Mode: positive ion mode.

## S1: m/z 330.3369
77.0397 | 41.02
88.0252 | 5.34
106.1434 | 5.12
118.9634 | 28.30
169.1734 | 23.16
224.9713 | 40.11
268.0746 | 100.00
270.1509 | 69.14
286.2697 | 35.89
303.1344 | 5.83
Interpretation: Ion formula probably C20H44NO2+. Some main peaks are unassigned, so the spectrum may be mixed. RT 992 s.

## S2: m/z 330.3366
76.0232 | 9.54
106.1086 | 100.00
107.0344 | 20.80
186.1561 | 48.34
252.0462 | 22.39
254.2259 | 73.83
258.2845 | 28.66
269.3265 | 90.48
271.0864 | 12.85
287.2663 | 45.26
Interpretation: Ion formula probably C20H44NO2+. Some main peaks are unassigned, so the spectrum may be mixed. RT 1030 s.

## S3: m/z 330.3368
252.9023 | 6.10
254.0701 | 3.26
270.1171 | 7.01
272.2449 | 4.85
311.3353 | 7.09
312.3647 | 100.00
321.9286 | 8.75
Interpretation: Ion formula probably C20H44NO2+. Some main peaks are unassigned, so the spectrum may be mixed. RT 1001 s.

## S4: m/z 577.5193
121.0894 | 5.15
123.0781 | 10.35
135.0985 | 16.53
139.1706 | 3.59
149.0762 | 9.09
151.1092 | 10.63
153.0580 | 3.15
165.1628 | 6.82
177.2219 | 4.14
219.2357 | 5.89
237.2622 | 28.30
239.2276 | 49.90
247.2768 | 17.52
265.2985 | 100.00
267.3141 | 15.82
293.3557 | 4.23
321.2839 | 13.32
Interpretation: Ion formula probably C37H69O4+. A better scan would help confirm this. Some main peaks are unassigned, so the spectrum may be mixed. RT 1027 s.

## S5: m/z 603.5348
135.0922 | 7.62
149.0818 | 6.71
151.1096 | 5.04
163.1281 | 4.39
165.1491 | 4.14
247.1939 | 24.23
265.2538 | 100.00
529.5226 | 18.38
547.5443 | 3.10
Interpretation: Main product ions: 265.2538 C18H33O+, 149.0818 C6H13O4+. Ion formula probably C39H71O4+. RT 1029 s.

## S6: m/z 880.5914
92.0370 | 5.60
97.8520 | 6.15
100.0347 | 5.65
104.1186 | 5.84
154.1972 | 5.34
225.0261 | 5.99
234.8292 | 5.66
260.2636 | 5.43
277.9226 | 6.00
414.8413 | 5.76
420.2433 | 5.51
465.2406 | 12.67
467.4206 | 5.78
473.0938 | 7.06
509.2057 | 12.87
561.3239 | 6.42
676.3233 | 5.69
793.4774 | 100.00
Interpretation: Ion formula probably C45H87NO13P+. A better scan would help confirm this. RT 1033 s.

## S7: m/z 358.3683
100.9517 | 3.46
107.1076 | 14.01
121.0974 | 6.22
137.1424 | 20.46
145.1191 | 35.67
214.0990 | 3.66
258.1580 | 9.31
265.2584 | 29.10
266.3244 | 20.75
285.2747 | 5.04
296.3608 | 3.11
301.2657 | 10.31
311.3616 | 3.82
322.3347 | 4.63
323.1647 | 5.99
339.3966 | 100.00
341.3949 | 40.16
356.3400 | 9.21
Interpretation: Ion formula probably C22H48NO2+. Some main peaks are unassigned, so the spectrum may be mixed. RT 1006 s.

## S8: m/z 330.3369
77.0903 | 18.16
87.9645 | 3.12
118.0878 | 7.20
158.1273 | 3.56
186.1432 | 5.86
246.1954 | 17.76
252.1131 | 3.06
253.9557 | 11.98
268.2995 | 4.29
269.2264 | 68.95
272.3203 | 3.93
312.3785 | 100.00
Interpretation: Ion formula probably C20H44NO2+. Some main peaks are unassigned, so the spectrum may be mixed. RT 1010 s.

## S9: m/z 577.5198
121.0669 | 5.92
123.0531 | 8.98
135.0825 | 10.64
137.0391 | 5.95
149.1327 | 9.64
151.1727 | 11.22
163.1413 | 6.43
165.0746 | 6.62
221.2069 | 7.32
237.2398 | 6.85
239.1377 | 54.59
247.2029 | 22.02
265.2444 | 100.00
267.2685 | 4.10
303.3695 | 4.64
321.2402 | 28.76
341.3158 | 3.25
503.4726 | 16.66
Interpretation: Ion formula probably C37H69O4+. Some main peaks are unassigned, so the spectrum may be mixed. RT 1037 s.

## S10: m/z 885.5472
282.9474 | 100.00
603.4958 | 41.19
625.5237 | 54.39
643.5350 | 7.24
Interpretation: Ion formula probably C45H83NaO13P+. A better scan would help confirm this. RT 1038 s.

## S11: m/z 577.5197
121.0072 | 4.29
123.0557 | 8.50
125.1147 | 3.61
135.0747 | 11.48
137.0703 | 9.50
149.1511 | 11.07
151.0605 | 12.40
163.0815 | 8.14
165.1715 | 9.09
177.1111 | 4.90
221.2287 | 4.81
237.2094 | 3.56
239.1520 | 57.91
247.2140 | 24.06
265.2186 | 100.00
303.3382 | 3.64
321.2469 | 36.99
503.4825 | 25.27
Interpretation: Ion formula C37H69O4+; adduct and structure open. A better scan would help confirm this. Some main peaks are unassigned, so the spectrum may be mixed. RT 1010 s.

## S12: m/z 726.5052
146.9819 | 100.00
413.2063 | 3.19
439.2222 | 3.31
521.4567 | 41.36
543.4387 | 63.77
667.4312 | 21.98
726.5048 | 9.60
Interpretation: Peaks explained: 543.4387 C33H60NaO4+, 521.4567 C33H61O4+, 146.9819 C2H5NaO4P+. Likely formula C38H74NO8P ([M+Na]+, ion C38H74NNaO8P+). Likely class: Glycerophospholipids. RT 1001 s.

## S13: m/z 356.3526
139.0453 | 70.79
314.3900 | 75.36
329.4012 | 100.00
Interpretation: Ion formula C22H46NO2+; adduct and structure open. RT 1021 s.

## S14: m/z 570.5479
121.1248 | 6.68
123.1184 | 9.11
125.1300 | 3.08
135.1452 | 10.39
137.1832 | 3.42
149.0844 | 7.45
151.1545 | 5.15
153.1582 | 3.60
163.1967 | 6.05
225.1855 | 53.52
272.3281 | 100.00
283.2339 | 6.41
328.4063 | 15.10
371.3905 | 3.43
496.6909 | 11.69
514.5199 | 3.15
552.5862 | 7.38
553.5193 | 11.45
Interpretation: Ion formula probably C35H72NO4+. A better scan would help confirm this. Some main peaks are unassigned, so the spectrum may be mixed. RT 998 s.

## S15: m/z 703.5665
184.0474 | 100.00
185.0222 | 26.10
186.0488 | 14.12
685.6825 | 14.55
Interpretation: Ion formula probably C47H75O4+. A better scan would help confirm this. Some main peaks are unassigned, so the spectrum may be mixed. RT 992 s.

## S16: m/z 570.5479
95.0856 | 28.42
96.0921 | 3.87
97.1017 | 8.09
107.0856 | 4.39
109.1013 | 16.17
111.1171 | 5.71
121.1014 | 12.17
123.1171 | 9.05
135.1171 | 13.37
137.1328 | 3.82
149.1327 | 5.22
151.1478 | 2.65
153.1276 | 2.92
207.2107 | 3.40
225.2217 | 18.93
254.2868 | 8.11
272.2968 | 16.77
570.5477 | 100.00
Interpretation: Ion formula probably C35H72NO4+. A better scan would help confirm this. RT 998 s.

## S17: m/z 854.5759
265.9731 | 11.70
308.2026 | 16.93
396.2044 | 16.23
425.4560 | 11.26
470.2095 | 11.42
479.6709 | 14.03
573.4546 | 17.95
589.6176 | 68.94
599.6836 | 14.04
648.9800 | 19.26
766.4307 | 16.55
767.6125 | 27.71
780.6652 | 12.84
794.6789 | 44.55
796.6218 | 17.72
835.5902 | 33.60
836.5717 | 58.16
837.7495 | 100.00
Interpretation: Ion formula probably C43H85NO13P+. A better scan would help confirm this. RT 1023 s.

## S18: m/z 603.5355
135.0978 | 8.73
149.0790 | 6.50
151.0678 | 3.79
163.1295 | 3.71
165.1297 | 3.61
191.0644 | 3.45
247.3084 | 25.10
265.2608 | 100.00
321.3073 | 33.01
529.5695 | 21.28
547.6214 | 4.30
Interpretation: Ion formula probably C39H71O4+. A better scan would help confirm this. Some main peaks are unassigned, so the spectrum may be mixed. RT 1021 s.

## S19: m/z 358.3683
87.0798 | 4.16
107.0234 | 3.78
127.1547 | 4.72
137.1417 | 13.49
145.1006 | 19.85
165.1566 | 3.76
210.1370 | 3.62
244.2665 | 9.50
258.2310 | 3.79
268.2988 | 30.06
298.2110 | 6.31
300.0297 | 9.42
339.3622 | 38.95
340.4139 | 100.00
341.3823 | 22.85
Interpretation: Ion formula probably C22H48NO2+. RT 1032 s.

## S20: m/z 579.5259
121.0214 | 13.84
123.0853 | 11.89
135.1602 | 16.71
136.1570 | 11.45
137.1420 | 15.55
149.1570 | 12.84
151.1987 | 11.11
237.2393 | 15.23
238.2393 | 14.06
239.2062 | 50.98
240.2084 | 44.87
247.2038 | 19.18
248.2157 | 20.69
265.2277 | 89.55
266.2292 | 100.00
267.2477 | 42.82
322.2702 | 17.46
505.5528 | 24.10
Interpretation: Ion formula probably C37H69O4+. The selected precursor is its M+2 isotope peak. RT 1024 s.

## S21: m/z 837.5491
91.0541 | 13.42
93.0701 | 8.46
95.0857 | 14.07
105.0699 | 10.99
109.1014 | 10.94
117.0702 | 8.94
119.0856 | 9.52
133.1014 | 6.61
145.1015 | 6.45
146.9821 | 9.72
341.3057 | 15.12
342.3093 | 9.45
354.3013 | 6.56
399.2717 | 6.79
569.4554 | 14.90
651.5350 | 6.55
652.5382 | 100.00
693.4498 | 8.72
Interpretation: Ion formula C46H79NO10P+; adduct and structure open. The selected precursor is its M+1 isotope peak. RT 1026 s.

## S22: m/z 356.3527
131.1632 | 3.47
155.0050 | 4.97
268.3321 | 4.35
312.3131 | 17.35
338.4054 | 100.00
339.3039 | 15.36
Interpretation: Ion formula C22H46NO2+; adduct and structure open. Some main peaks are unassigned, so the spectrum may be mixed. RT 994 s.

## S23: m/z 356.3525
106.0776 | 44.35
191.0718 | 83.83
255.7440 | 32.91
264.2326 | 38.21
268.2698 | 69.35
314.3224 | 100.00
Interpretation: Ion formula probably C22H46NO2+. RT 1012 s.

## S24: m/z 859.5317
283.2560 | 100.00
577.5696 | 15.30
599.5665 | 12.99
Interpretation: Ion formula probably C43H81NaO13P+. A better scan would help confirm this. RT 1016 s.

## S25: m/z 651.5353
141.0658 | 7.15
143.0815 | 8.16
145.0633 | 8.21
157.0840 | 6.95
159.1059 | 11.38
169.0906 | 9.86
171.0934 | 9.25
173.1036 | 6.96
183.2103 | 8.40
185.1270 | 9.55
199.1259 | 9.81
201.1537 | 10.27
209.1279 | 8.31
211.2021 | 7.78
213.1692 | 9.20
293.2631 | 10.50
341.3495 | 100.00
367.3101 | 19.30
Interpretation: Ion formula probably C43H71O4+. A better scan would help confirm this. Some main peaks are unassigned, so the spectrum may be mixed. RT 1013 s.

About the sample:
Species: Homo sapiens
MS platform: LTQ Orbitrap Velos
Study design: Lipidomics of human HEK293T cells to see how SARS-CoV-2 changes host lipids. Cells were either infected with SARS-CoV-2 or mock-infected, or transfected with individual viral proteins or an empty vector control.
Sample: treatment: viral protein orf10 plasmid; time: 48 h; material: cells; strain: HEK293T
Dataset: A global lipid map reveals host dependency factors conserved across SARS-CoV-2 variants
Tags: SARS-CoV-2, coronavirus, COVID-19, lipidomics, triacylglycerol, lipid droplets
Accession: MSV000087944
